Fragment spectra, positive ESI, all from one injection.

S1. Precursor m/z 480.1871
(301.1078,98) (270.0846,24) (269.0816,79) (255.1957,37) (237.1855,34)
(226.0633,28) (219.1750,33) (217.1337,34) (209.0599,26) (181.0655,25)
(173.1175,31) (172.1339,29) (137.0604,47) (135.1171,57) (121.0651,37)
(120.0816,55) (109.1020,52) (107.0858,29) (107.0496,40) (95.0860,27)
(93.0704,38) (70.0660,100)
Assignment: Best ion formula, uncertain: C23H30NO10+. Retention time: 11.3 min.
Annotated peaks: m/z 93.0704 C7H9+; m/z 95.0860 C7H11+; m/z 107.0496 C7H7O+; m/z 107.0858 C8H11+; m/z 109.1020 C8H13+; m/z 121.0651 C8H9O+; m/z 135.1171 C10H15+; m/z 137.0604 C8H9O2+; m/z 172.1339 C9H18NO2+; m/z 173.1175 C9H17O3+; m/z 181.0655 C13H9O+; m/z 209.0599 C14H9O2+; m/z 219.1750 C15H23O+; m/z 226.0633 C14H10O3+•; m/z 237.1855 C15H25O2+; m/z 269.0816 C16H13O4+; m/z 301.1078 C17H17O5+

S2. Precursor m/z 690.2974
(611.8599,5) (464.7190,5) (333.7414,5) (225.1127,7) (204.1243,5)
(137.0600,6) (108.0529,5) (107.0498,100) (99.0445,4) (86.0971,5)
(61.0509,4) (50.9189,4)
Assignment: Fragments with one fitting formula: 107.0498 C7H7O+, 86.0971 C5H12N+. Ranked ion formulas (unconfirmed): C31H48NO16+ 0.48. Retention time: 11.7 min.

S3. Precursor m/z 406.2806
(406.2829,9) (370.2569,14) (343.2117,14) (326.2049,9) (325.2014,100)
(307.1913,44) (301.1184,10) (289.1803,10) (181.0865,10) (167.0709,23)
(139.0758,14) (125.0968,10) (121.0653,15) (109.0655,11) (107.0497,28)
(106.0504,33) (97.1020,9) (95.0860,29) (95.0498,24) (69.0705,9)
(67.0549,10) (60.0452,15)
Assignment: Fragments with one fitting formula: 125.0968 C8H13O+, 121.0653 C8H9O+, 109.0655 C7H9O+, 107.0497 C7H7O+, 106.0504 C3H8NO3+, 97.1020 C7H13+, 95.0860 C7H11+, 95.0498 C6H7O+, 69.0705 C5H9+, 67.0549 C5H7+, 60.0452 C2H6NO+. Retention time: 11.7 min.

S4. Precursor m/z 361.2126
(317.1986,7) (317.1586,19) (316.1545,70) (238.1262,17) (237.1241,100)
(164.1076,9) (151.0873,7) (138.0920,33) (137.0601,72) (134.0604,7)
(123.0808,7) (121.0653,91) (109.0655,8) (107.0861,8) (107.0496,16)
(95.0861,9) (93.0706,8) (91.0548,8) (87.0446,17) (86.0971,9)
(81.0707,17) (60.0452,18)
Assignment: Likely formula C20H28N2O4 ([M+H]+, ion C20H29N2O4+). Retention time: 11.3 min.
Annotated peaks: m/z 60.0452 C2H6NO+; m/z 81.0707 C6H9+; m/z 86.0971 C5H12N+; m/z 87.0446 C4H7O2+; m/z 91.0548 C7H7+; m/z 93.0706 C7H9+; m/z 95.0861 C7H11+; m/z 107.0496 C7H7O+; m/z 107.0861 C8H11+; m/z 109.0655 C7H9O+; m/z 121.0653 C8H9O+; m/z 123.0808 C8H11O+; m/z 134.0604 C8H8NO+; m/z 137.0601 C8H9O2+; m/z 138.0920 C8H12NO+; m/z 151.0873 C8H11N2O+; m/z 164.1076 C10H14NO+; m/z 237.1241 C12H17N2O3+

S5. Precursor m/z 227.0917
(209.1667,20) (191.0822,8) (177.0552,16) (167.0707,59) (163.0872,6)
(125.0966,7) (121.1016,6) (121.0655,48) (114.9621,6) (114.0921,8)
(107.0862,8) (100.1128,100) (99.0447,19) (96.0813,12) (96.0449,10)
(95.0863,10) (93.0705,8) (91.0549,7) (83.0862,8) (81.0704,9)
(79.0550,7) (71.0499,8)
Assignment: Likely formula C11H14O5 ([M+H]+, ion C11H15O5+). Retention time: 10.8 min.
Annotated peaks: m/z 71.0499 C4H7O+; m/z 79.0550 C6H7+; m/z 81.0704 C6H9+; m/z 83.0862 C6H11+; m/z 91.0549 C7H7+; m/z 93.0705 C7H9+; m/z 95.0863 C7H11+; m/z 99.0447 C5H7O2+; m/z 107.0862 C8H11+; m/z 121.0655 C8H9O+; m/z 121.1016 C9H13+; m/z 125.0966 C8H13O+; m/z 167.0707 C9H11O3+ loss of C2H4O2; m/z 177.0552 C10H9O3+ loss of CH6O2

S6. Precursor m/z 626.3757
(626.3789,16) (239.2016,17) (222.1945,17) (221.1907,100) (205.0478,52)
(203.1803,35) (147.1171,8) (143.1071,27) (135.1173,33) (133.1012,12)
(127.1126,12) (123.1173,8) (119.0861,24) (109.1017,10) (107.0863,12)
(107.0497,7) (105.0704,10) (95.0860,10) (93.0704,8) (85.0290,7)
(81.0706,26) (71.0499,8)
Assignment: Fragments with one fitting formula: 143.1071 C8H15O2+, 135.1173 C10H15+, 127.1126 C8H15O+, 123.1173 C9H15+, 119.0861 C9H11+, 109.1017 C8H13+, 107.0863 C8H11+, 107.0497 C7H7O+, 105.0704 C8H9+, 95.0860 C7H11+, 93.0704 C7H9+, 85.0290 C4H5O2+, 81.0706 C6H9+, 71.0499 C4H7O+. Retention time: 10.6 min.

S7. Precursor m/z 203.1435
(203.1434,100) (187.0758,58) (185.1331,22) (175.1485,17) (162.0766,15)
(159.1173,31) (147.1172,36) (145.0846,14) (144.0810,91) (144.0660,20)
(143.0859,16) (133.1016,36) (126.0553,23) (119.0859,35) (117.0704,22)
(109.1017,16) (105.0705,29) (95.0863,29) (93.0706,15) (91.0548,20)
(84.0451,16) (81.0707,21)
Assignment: Composition C14H19O+; not identified further. Retention time: 11.1 min.
Annotated peaks: m/z 81.0707 C6H9+; m/z 91.0548 C7H7+; m/z 93.0706 C7H9+; m/z 95.0863 C7H11+; m/z 105.0705 C8H9+ loss of C6H10O; m/z 109.1017 C8H13+ loss of C6H6O; m/z 117.0704 C9H9+ loss of C5H10O; m/z 119.0859 C9H11+ loss of C5H8O; m/z 133.1016 C10H13+ loss of C4H6O; m/z 143.0859 C11H11+ loss of C3H8O; m/z 147.1172 C11H15+ loss of C3H4O; m/z 159.1173 C12H15+ loss of C2H4O; m/z 175.1485 C13H19+ loss of CO; m/z 185.1331 C14H17+ loss of H2O; m/z 203.1434 C14H19O+ (precursor)

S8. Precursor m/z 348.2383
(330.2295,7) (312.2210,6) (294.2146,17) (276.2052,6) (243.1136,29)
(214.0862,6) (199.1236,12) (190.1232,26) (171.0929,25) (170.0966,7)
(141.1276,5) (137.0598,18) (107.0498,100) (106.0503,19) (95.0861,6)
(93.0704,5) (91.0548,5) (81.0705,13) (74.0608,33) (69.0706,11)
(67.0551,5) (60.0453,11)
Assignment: Ranked ion formulas (unconfirmed): C17H34NO6+ 0.80. The first would be C17H33NO6 as [M+H]+. Assuming C17H34NO6+: main product ions: 330.2295 C17H32NO5+, 190.1232 C12H16NO+, 170.0966 C12H12N+, 141.1276 C9H17O+, 137.0598 C8H9O2+, 107.0498 C7H7O+, 106.0503 C3H8NO3+, 95.0861 C7H11+, 93.0704 C7H9+, 91.0548 C7H7+, 81.0705 C6H9+, 74.0608 C3H8NO+, 69.0706 C5H9+, 67.0551 C5H7+, 60.0453 C2H6NO+. Retention time: 10.9 min.

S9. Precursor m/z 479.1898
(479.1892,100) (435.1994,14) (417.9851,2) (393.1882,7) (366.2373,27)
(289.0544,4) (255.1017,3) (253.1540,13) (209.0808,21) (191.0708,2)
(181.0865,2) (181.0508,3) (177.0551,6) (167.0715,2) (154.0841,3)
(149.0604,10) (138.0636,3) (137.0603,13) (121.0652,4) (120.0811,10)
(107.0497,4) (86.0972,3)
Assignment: Fragments with one fitting formula: 167.0715 C9H11O3+, 121.0652 C8H9O+, 120.0811 C8H10N+, 107.0497 C7H7O+, 86.0972 C5H12N+. Commonly read as 120.0811 (phenylalanine immonium), though other structures fit. Retention time: 12.0 min.

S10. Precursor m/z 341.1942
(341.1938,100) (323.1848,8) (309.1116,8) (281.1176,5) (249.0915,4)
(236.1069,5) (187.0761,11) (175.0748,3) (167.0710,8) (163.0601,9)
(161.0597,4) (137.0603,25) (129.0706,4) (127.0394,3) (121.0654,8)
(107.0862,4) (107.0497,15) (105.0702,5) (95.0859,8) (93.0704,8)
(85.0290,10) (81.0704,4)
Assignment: Neutral losses: H2O to 323.1848. Fragments with one fitting formula: 129.0706 C10H9+, 127.0394 C6H7O3+, 121.0654 C8H9O+, 107.0862 C8H11+, 107.0497 C7H7O+, 105.0702 C8H9+, 95.0859 C7H11+, 93.0704 C7H9+, 85.0290 C4H5O2+, 81.0704 C6H9+. Retention time: 11.8 min.

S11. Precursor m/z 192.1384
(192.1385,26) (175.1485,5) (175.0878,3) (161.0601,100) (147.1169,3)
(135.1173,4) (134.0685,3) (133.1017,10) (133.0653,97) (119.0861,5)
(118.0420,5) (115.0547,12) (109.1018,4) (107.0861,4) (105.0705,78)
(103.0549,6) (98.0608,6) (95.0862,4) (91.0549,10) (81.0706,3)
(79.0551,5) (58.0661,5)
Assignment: Composition C12H18NO+; not identified further. Retention time: 11.9 min.
Annotated peaks: m/z 58.0661 C3H8N+; m/z 79.0551 C6H7+; m/z 91.0549 C7H7+; m/z 98.0608 C5H8NO+ loss of C7H10; m/z 103.0549 C8H7+ loss of C4H11NO; m/z 105.0705 C8H9+ loss of C4H9NO; m/z 107.0861 C8H11+ loss of C4H7NO; m/z 115.0547 C9H7+ loss of C3H11NO; m/z 119.0861 C9H11+ loss of C3H7NO; m/z 133.0653 C9H9O+ loss of C3H9N; m/z 133.1017 C10H13+ loss of C2H5NO; m/z 135.1173 C10H15+ loss of C2H3NO; m/z 192.1385 C12H18NO+ (precursor)

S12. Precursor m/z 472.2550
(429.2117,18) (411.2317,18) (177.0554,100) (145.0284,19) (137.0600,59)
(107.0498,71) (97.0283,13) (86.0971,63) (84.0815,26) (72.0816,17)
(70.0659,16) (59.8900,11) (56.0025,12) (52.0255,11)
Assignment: Ranked ion formulas (unconfirmed): C23H38NO9+ 0.73. Assuming C23H38NO9+: fragment formulas: 177.0554 C10H9O3+, 145.0284 C9H5O2+, 137.0600 C8H9O2+, 107.0498 C7H7O+, 97.0283 C5H5O2+. Retention time: 11.6 min.

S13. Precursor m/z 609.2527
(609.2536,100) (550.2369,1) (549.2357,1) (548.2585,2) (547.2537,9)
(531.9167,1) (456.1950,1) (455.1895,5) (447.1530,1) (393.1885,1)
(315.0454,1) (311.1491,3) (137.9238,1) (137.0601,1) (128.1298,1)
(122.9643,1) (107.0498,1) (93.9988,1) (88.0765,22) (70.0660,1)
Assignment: Fragments with one fitting formula: 107.0498 C7H7O+, 88.0765 C4H10NO+. Retention time: 11.5 min.

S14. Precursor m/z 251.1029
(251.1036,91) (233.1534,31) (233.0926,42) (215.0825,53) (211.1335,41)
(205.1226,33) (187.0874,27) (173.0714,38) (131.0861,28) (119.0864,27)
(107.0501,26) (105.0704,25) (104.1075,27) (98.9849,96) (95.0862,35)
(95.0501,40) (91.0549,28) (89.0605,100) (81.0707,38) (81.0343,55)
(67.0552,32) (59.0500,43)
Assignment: Best ion formula, uncertain: C12H15N2O4+. Retention time: 11.8 min.
Annotated peaks: m/z 59.0500 C3H7O+; m/z 67.0552 C5H7+; m/z 81.0343 C5H5O+; m/z 81.0707 C6H9+; m/z 89.0605 C4H9O2+; m/z 91.0549 C7H7+; m/z 95.0501 C6H7O+; m/z 95.0862 C7H11+; m/z 105.0704 C8H9+; m/z 107.0501 C7H7O+; m/z 119.0864 C9H11+; m/z 131.0861 C10H11+; m/z 173.0714 C10H9N2O+ loss of C2H6O3; m/z 187.0874 C11H11N2O+ loss of CH2O2 + H2O; m/z 215.0825 C12H11N2O2+ loss of 2 H2O; m/z 233.0926 C12H13N2O3+ loss of H2O; m/z 251.1036 C12H15N2O4+ (precursor)

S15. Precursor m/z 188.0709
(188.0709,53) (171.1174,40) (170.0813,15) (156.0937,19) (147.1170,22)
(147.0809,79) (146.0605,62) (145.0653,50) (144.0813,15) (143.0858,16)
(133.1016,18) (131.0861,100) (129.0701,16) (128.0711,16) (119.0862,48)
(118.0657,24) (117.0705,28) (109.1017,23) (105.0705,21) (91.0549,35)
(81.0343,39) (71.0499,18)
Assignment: Composition C11H10NO2+; not identified further. This scan alone may not settle the call. Retention time: 10.7 min.

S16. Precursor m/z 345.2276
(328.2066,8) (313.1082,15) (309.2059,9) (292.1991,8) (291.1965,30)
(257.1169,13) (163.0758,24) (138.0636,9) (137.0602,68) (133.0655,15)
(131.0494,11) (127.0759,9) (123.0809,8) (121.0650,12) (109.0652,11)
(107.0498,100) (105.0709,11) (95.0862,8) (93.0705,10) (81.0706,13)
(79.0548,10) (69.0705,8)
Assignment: Likely formula C18H32O6 ([M+H]+, ion C18H33O6+). Retention time: 11.5 min.
Possible structures for C18H32O6 [M+H]+ (probability): FA 18:2+4O, CCC(O)C1CC(O)C(C=CC(O)CCCCCCCC(=O)O)O1 3%; delta14-10-PhytoF, CCC(O)C=CC1OC(C(O)CCCCCCCC(=O)O)CC1O 3%; delta14-9-PhytoF, CCC(O)C=CC(O)C1CC(O)C(CCCCCCCC(=O)O)O1 3%; none of these 91%
Annotated peaks: m/z 69.0705 C5H9+; m/z 79.0548 C6H7+; m/z 81.0706 C6H9+; m/z 93.0705 C7H9+; m/z 95.0862 C7H11+; m/z 105.0709 C8H9+; m/z 107.0498 C7H7O+; m/z 109.0652 C7H9O+; m/z 121.0650 C8H9O+; m/z 123.0809 C8H11O+; m/z 127.0759 C7H11O2+; m/z 131.0494 C9H7O+; m/z 133.0655 C9H9O+; m/z 137.0602 C8H9O2+; m/z 163.0758 C10H11O2+; m/z 291.1965 C18H27O3+ loss of 3 H2O

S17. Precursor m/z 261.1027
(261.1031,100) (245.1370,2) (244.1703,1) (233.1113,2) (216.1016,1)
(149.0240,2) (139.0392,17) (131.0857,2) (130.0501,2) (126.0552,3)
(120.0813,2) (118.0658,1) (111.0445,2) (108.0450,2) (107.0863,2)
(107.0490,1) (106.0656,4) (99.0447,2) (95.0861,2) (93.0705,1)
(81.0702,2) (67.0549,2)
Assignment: Fragments with one fitting formula: 130.0501 C5H8NO3+, 126.0552 C6H8NO2+, 120.0813 C8H10N+, 108.0450 C6H6NO+, 107.0863 C8H11+, 106.0656 C7H8N+, 99.0447 C5H7O2+, 95.0861 C7H11+, 93.0705 C7H9+, 81.0702 C6H9+, 67.0549 C5H7+. Retention time: 11.3 min.

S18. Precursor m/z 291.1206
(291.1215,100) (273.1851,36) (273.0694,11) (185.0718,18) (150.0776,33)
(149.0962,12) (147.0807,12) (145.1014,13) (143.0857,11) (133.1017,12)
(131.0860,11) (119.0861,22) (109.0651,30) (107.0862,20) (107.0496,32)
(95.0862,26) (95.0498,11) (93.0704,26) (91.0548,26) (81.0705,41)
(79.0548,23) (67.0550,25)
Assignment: Fragments with one fitting formula: 147.0807 C10H11O+, 133.1017 C10H13+, 131.0860 C10H11+, 119.0861 C9H11+, 109.0651 C7H9O+, 107.0862 C8H11+, 107.0496 C7H7O+, 95.0862 C7H11+, 95.0498 C6H7O+, 93.0704 C7H9+, 91.0548 C7H7+, 81.0705 C6H9+, 79.0548 C6H7+, 67.0550 C5H7+. Commonly read as 91.0548 (benzyl or tropylium), though other structures fit. Retention time: 10.6 min.

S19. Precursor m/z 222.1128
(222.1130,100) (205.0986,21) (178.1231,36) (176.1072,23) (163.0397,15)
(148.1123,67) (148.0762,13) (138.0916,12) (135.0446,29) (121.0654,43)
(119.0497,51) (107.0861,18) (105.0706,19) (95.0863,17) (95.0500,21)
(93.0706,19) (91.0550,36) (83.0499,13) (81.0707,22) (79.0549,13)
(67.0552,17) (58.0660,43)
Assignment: Likely formula C12H15NO3 ([M+H]+, ion C12H16NO3+). Retention time: 12.0 min.
Annotated peaks: m/z 58.0660 C3H8N+; m/z 67.0552 C5H7+; m/z 79.0549 C6H7+; m/z 81.0707 C6H9+; m/z 83.0499 C5H7O+; m/z 91.0550 C7H7+; m/z 93.0706 C7H9+; m/z 95.0500 C6H7O+; m/z 95.0863 C7H11+; m/z 105.0706 C8H9+; m/z 107.0861 C8H11+; m/z 119.0497 C8H7O+; m/z 121.0654 C8H9O+; m/z 135.0446 C8H7O2+ loss of C4H9NO; m/z 138.0916 C8H12NO+ loss of C4H4O2; m/z 148.0762 C9H10NO+ loss of C3H6O2; m/z 148.1123 C10H14N+ loss of C2H2O3; m/z 163.0397 C9H7O3+ loss of C3H9N; m/z 176.1072 C11H14NO+ loss of CH2O2; m/z 178.1231 C11H16NO+ loss of CO2; m/z 222.1130 C12H16NO3+ (precursor)

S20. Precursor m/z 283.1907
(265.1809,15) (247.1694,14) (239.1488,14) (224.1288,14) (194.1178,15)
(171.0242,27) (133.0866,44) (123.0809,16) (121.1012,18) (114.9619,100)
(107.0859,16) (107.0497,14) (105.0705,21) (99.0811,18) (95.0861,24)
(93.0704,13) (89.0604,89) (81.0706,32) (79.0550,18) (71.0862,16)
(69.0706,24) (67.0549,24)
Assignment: Likely formula C16H26O4 ([M+H]+, ion C16H27O4+). Retention time: 10.7 min.
Annotated peaks: m/z 67.0549 C5H7+; m/z 69.0706 C5H9+; m/z 71.0862 C5H11+; m/z 79.0550 C6H7+; m/z 81.0706 C6H9+; m/z 93.0704 C7H9+; m/z 95.0861 C7H11+; m/z 99.0811 C6H11O+; m/z 105.0705 C8H9+; m/z 107.0497 C7H7O+; m/z 107.0859 C8H11+; m/z 121.1012 C9H13+; m/z 123.0809 C8H11O+; m/z 265.1809 C16H25O3+ loss of H2O

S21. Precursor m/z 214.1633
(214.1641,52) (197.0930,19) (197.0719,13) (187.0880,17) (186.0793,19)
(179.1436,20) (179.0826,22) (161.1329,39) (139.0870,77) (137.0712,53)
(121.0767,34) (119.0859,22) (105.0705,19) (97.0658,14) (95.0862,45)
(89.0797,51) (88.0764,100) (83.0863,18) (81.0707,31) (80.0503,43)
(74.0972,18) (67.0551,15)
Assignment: Best ion formula, uncertain: C11H21N2O2+. What was isolated is the M+1 isotope of that ion. Retention time: 11.2 min.

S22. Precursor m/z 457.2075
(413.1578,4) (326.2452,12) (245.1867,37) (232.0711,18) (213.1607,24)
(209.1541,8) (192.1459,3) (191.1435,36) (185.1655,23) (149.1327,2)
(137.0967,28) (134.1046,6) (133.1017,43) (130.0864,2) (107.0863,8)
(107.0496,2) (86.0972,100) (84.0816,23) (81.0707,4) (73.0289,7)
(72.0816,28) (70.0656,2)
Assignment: Neutral losses: C12H20O10 to 133.1017. Fragments with one fitting formula: 137.0967 C9H13O+, 133.1017 C10H13+, 107.0863 C8H11+, 86.0972 C5H12N+, 84.0816 C5H10N+, 73.0289 C3H5O2+, 72.0816 C4H10N+. Commonly read as 86.0972 (leucine or isoleucine immonium), 84.0816 (lysine or pipecolate immonium), though other structures fit. Retention time: 12.0 min.

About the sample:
Species: Cyrtopodium glutiniferum
MS platform: Q Exactive Plus
Preparation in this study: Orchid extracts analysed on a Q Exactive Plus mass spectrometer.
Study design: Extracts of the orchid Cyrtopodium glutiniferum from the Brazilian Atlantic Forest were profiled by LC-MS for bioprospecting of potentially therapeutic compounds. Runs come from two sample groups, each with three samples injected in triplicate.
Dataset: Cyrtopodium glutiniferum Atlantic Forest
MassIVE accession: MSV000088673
